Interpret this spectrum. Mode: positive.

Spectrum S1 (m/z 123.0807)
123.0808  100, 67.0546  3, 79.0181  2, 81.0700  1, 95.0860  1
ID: C8H11O+; most likely C8H10O as [M+H]+. No structure assigned. tR 6.8 min.
Possible structures for C8H10O [M+H]+ (probability): 3-methylbicyclo[2.2.1]hept-5-en-2-one, CC1C(=O)C2C=CC1C2 (8%); 2-Phenylethanol, OCCc1ccccc1 (7%); 5,5-dimethyl-7-oxabicyclo[2.2.1]hepta-1(6),2-diene, CC1(C)C=C2C=CC1O2 (5%); 5-methylbicyclo[2.2.1]hept-2-en-7-one, CC1CC2C=CC1C2=O (4%); none of these (76%)
Annotated peaks: 67.0546 C5H7+ (loss of C3H4O); 79.0181 C5H3O+ (loss of C3H8); 81.0700 C6H9+ (loss of C2H2O); 95.0860 C7H11+ (loss of CO); 123.0808 C8H11O+ (precursor)

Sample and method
Sample origin: Homo sapiens
MS platform: Q Exactive
Study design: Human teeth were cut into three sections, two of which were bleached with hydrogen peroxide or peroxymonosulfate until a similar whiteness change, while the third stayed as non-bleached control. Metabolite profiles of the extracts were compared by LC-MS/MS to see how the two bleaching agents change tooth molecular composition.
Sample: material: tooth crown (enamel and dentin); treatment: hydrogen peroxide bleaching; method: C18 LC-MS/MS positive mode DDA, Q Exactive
Study: phase 3 300 human teeth samples
Tags: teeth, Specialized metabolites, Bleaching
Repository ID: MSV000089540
